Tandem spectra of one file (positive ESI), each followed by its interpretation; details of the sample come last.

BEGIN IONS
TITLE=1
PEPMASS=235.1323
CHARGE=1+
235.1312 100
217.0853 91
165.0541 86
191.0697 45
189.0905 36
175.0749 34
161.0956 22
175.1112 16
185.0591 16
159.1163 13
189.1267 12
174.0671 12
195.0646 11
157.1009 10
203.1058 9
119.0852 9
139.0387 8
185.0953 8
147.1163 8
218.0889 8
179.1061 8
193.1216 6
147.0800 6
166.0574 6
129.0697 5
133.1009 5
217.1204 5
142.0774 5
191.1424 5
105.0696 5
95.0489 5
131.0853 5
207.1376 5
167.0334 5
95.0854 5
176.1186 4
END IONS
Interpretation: Composition C14H19O3+; not identified further. Confidence 0.99. tR 6.2 min.
Peak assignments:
  95.0489 C6H7O+
  95.0854 C7H11+
  105.0696 C8H9+
  119.0852 C9H11+
  129.0697 C10H9+
  131.0853 C10H11+
  133.1009 C10H13+
  139.0387 C7H7O3+
  147.0800 C10H11O+
  147.1163 C11H15+
  157.1009 C12H13+
  159.1163 C12H15+
  161.0956 C11H13O+
  165.0541 C9H9O3+
  174.0671 C11H10O2+•
  175.0749 C11H11O2+
  175.1112 C12H15O+
  179.1061 C11H15O2+
  185.0953 C13H13O+
  189.0905 C12H13O2+
  189.1267 C13H17O+
  191.0697 C11H11O3+
  191.1424 C13H19O+
  193.1216 C12H17O2+
  203.1058 C13H15O2+
  207.1376 C13H19O2+
  235.1312 precursor

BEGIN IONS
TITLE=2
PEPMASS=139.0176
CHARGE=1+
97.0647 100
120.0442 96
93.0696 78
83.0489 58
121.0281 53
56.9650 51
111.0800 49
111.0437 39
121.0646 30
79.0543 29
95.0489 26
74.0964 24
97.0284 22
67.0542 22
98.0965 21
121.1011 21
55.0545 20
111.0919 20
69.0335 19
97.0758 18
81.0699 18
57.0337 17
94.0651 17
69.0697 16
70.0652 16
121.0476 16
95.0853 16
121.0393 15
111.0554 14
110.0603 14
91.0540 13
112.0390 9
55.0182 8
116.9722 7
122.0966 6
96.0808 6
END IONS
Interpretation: Likely calcium adduct ion: CaC4H7N2O+. This scan alone may not settle the call. Confidence 0.77. tR 6.2 min.

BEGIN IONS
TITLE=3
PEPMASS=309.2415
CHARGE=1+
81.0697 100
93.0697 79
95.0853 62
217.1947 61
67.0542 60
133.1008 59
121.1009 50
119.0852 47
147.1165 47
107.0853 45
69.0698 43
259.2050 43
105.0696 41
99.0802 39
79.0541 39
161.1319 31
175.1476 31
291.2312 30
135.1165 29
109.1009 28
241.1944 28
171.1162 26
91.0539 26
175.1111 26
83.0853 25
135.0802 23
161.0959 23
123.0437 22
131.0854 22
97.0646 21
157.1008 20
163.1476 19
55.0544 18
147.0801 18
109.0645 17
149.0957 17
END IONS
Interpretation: Tentatively the lipid FA 18:3;O methyl ester (C19H32O3, [M+H]+). Confidence 0.55. tR 6.3 min.
Peak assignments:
  55.0544 C4H7+
  67.0542 C5H7+
  69.0698 C5H9+
  79.0541 C6H7+
  81.0697 C6H9+
  83.0853 C6H11+
  91.0539 C7H7+
  93.0697 C7H9+
  95.0853 C7H11+
  97.0646 C6H9O+
  99.0802 C6H11O+
  105.0696 C8H9+
  107.0853 C8H11+
  109.0645 C7H9O+
  109.1009 C8H13+
  119.0852 C9H11+
  121.1009 C9H13+
  123.0437 C7H7O2+
  131.0854 C10H11+
  133.1008 C10H13+
  135.0802 C9H11O+
  135.1165 C10H15+
  147.0801 C10H11O+
  147.1165 C11H15+
  149.0957 C10H13O+
  157.1008 C12H13+
  161.0959 C11H13O+
  161.1319 C12H17+
  163.1476 C12H19+
  175.1476 C13H19+
  217.1947 C16H25+
  241.1944 C18H25+
  259.2050 C18H27O+
  291.2312 C19H31O2+

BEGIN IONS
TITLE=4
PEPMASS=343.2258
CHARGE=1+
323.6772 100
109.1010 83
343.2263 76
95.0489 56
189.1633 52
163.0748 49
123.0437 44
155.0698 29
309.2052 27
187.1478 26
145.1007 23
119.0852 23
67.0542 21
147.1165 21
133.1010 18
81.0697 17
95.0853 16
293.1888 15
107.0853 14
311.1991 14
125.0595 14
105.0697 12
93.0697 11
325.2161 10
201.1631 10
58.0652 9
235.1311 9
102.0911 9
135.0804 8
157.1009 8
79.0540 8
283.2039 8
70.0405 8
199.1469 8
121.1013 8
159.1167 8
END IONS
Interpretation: Composition C22H31O3+; not identified further. Likely class: Prenol lipids. Confidence 0.98. tR 5.8 min.
Peak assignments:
  67.0542 C5H7+
  79.0540 C6H7+
  81.0697 C6H9+
  93.0697 C7H9+
  95.0489 C6H7O+
  95.0853 C7H11+
  105.0697 C8H9+
  107.0853 C8H11+
  109.1010 C8H13+
  119.0852 C9H11+
  121.1013 C9H13+
  123.0437 C7H7O2+
  125.0595 C7H9O2+
  133.1010 C10H13+
  135.0804 C9H11O+
  145.1007 C11H13+
  147.1165 C11H15+
  155.0698 C8H11O3+
  157.1009 C12H13+
  159.1167 C12H15+
  163.0748 C10H11O2+
  187.1478 C14H19+
  189.1633 C14H21+
  199.1469 C15H19+
  201.1631 C15H21+
  283.2039 C20H27O+
  293.1888 C21H25O+
  311.1991 C21H27O2+
  325.2161 C22H29O2+
  343.2263 precursor

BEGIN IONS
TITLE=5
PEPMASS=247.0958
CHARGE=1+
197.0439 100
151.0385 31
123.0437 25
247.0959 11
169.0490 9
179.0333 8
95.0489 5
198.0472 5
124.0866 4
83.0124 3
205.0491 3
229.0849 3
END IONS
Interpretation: Likely formula C14H14O4 ([M+H]+, ion C14H15O4+). Some main peaks are unassigned, so the spectrum may be mixed. tR 6.3 min.

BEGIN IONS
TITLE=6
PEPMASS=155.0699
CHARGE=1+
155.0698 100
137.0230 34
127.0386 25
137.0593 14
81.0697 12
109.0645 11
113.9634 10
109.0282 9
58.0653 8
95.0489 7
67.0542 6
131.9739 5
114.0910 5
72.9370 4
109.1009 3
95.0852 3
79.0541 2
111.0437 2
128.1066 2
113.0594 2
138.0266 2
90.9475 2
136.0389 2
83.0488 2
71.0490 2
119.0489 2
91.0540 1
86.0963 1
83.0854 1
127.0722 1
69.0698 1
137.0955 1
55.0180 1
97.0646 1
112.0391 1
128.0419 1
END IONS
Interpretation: Likely formula C8H10O3 ([M+H]+, ion C8H11O3+). Confidence 0.74. tR 5.9 min.
Peak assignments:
  67.0542 C5H7+
  71.0490 C4H7O+
  79.0541 C6H7+
  81.0697 C6H9+
  83.0488 C5H7O+
  83.0854 C6H11+
  91.0540 C7H7+
  95.0489 C6H7O+
  109.0282 C6H5O2+
  109.0645 C7H9O+
  111.0437 C6H7O2+
  113.0594 C6H9O2+
  119.0489 C8H7O+
  127.0386 C6H7O3+
  137.0593 C8H9O2+
  155.0698 precursor

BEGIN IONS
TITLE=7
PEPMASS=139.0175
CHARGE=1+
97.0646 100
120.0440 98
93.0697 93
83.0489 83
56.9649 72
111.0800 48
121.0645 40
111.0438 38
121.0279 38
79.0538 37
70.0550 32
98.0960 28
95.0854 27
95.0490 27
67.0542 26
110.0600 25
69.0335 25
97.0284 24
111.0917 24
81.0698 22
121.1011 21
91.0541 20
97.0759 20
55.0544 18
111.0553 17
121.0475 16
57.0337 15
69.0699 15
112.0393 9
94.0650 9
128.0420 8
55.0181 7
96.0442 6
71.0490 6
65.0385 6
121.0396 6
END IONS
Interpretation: Likely calcium adduct ion: CaC4H7N2O+. This scan alone may not settle the call. Confidence 0.77. tR 5.8 min.

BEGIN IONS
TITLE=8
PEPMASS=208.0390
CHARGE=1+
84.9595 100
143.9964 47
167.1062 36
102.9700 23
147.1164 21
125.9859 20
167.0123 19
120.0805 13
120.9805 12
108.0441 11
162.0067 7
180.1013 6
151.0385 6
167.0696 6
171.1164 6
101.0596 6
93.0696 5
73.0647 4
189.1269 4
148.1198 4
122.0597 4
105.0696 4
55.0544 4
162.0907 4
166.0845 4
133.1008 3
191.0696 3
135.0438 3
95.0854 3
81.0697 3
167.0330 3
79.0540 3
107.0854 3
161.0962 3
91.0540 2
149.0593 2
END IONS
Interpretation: Likely calcium adduct ion: CaC7H10N3O2+. Confidence 0.53. tR 6.2 min.

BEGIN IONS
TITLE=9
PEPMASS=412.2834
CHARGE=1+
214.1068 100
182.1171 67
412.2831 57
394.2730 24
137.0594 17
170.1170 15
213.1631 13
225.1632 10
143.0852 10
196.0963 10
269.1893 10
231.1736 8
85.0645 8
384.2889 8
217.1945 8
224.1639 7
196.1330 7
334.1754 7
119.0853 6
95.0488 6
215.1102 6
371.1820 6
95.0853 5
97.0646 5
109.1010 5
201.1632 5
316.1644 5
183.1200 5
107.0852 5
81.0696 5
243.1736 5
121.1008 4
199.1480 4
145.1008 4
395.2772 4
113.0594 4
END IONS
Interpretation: Composition C26H38NO3+; not identified further. Confidence 0.99. tR 6.1 min.
Peak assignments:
  81.0696 C6H9+
  85.0645 C5H9O+
  95.0488 C6H7O+
  95.0853 C7H11+
  97.0646 C6H9O+
  107.0852 C8H11+
  109.1010 C8H13+
  119.0853 C9H11+
  121.1008 C9H13+
  137.0594 C8H9O2+
  143.0852 C11H11+
  145.1008 C11H13+
  170.1170 C9H16NO2+
  182.1171 C10H16NO2+
  196.0963 C10H14NO3+
  196.1330 C11H18NO2+
  199.1480 C15H19+
  201.1632 C15H21+
  213.1631 C16H21+
  217.1945 C16H25+
  224.1639 C13H22NO2+
  225.1632 C17H21+
  231.1736 C16H23O+
  243.1736 C17H23O+
  269.1893 C19H25O+
  384.2889 C25H38NO2+
  394.2730 C26H36NO2+
  412.2831 precursor

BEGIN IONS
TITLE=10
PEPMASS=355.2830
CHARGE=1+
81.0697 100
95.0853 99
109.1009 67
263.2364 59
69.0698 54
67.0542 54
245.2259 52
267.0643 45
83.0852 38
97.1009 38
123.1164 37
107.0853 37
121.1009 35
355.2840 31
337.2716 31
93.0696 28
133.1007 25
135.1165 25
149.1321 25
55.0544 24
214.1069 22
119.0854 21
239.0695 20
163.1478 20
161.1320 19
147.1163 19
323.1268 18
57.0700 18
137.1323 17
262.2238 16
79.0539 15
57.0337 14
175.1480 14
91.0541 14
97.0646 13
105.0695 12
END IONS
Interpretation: Likely formula C21H38O4 ([M+H]+, ion C21H39O4+). Confidence 0.96. tR 6.2 min.
Peak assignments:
  55.0544 C4H7+
  57.0337 C3H5O+
  57.0700 C4H9+
  67.0542 C5H7+
  69.0698 C5H9+
  79.0539 C6H7+
  81.0697 C6H9+
  83.0852 C6H11+
  91.0541 C7H7+
  93.0696 C7H9+
  95.0853 C7H11+
  97.0646 C6H9O+
  97.1009 C7H13+
  105.0695 C8H9+
  107.0853 C8H11+
  109.1009 C8H13+
  119.0854 C9H11+
  121.1009 C9H13+
  123.1164 C9H15+
  133.1007 C10H13+
  135.1165 C10H15+
  137.1323 C10H17+
  147.1163 C11H15+
  149.1321 C11H17+
  161.1320 C12H17+
  163.1478 C12H19+
  175.1480 C13H19+
  245.2259 C18H29+
  263.2364 C18H31O+
  355.2840 precursor

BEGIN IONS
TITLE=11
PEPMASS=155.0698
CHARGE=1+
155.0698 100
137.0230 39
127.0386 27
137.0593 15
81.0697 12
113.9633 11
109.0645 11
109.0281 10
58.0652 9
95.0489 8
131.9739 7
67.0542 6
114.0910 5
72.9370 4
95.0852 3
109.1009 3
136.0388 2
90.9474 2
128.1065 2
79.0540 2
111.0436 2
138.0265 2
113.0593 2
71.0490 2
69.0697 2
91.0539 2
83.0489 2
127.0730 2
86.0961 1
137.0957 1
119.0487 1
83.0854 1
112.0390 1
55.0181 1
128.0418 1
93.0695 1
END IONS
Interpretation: Likely formula C8H10O3 ([M+H]+, ion C8H11O3+). Confidence 0.74. tR 6.3 min.
Peak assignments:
  67.0542 C5H7+
  69.0697 C5H9+
  71.0490 C4H7O+
  79.0540 C6H7+
  81.0697 C6H9+
  83.0489 C5H7O+
  91.0539 C7H7+
  95.0489 C6H7O+
  109.0281 C6H5O2+
  109.0645 C7H9O+
  111.0436 C6H7O2+
  113.0593 C6H9O2+
  127.0386 C6H7O3+
  137.0593 C8H9O2+
  155.0698 precursor

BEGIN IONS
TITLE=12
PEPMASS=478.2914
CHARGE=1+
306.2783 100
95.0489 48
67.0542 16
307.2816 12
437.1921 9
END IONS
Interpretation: Tentatively GP-NAE 18:2, CCCCCC=CCC=CCCCCCCCC(=O)NCCOP(=O)(O)OCC(O)CO or a related isomer (C23H44NO7P, [M+H]+). Likely class: Glycerophospholipids. Confidence 0.64. tR 5.9 min.
Candidates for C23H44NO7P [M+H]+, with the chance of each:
  GP-NAE 18:2, CCCCCC=CCC=CCCCCCCCC(=O)NCCOP(=O)(O)OCC(O)CO 0.64
  not listed 0.36
Peak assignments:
  67.0542 C5H7+
  95.0489 C6H7O+
  306.2783 C20H36NO+

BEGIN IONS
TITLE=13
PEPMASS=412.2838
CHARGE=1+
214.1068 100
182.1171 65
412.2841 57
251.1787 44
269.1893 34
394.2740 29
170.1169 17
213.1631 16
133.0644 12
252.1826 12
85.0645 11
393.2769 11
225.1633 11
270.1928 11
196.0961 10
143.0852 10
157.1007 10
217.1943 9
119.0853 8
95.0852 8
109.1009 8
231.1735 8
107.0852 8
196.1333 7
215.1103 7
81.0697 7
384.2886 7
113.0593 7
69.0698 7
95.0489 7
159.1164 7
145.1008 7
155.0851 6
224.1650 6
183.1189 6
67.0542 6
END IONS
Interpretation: Composition C26H38NO3+; not identified further. Likely class: Prenol lipids. Confidence 0.99. tR 5.8 min.
Peak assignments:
  67.0542 C5H7+
  69.0698 C5H9+
  81.0697 C6H9+
  85.0645 C5H9O+
  95.0489 C6H7O+
  95.0852 C7H11+
  107.0852 C8H11+
  109.1009 C8H13+
  113.0593 C6H9O2+
  119.0853 C9H11+
  133.0644 C9H9O+
  143.0852 C11H11+
  145.1008 C11H13+
  155.0851 C12H11+
  157.1007 C12H13+
  159.1164 C12H15+
  170.1169 C9H16NO2+
  182.1171 C10H16NO2+
  196.0961 C10H14NO3+
  196.1333 C11H18NO2+
  213.1631 C16H21+
  217.1943 C16H25+
  225.1633 C17H21+
  231.1735 C16H23O+
  251.1787 C19H23+
  269.1893 C19H25O+
  384.2886 C25H38NO2+
  394.2740 C26H36NO2+
  412.2841 precursor

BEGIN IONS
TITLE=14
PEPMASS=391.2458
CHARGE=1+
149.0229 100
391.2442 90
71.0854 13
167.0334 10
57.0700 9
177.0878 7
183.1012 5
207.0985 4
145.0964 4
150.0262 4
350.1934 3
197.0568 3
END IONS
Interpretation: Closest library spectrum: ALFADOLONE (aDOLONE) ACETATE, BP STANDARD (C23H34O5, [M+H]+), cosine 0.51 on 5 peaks; too weak to name it. No confident formula. Small ions: 71.0854 C5H11+, 57.0700 C4H9+. tR 6.3 min.

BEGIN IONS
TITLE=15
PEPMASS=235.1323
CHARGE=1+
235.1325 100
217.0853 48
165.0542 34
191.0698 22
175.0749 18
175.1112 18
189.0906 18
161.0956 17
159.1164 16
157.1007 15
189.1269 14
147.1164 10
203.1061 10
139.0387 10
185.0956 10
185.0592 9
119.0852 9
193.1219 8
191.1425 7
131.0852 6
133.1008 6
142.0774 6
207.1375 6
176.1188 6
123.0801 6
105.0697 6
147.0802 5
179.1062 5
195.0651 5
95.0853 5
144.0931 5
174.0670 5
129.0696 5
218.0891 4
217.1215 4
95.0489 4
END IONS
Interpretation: Composition C14H19O3+; not identified further. Confidence 0.99. tR 6.0 min.
Peak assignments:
  95.0489 C6H7O+
  95.0853 C7H11+
  105.0697 C8H9+
  119.0852 C9H11+
  123.0801 C8H11O+
  129.0696 C10H9+
  131.0852 C10H11+
  133.1008 C10H13+
  139.0387 C7H7O3+
  142.0774 C11H10+•
  144.0931 C11H12+•
  147.0802 C10H11O+
  147.1164 C11H15+
  157.1007 C12H13+
  159.1164 C12H15+
  161.0956 C11H13O+
  165.0542 C9H9O3+
  174.0670 C11H10O2+•
  175.0749 C11H11O2+
  175.1112 C12H15O+
  176.1188 C12H16O+•
  179.1062 C11H15O2+
  185.0956 C13H13O+
  189.0906 C12H13O2+
  189.1269 C13H17O+
  191.0698 C11H11O3+
  191.1425 C13H19O+
  193.1219 C12H17O2+
  203.1061 C13H15O2+
  207.1375 C13H19O2+
  217.1215 C14H17O2+
  235.1325 precursor

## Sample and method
Organism or sample type: Alternaria
Mass spectrometer: Q Exactive
Run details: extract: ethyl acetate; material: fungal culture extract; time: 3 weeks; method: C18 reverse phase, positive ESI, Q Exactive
Project: Chemical and Genetic Fungal Diversity
Accession: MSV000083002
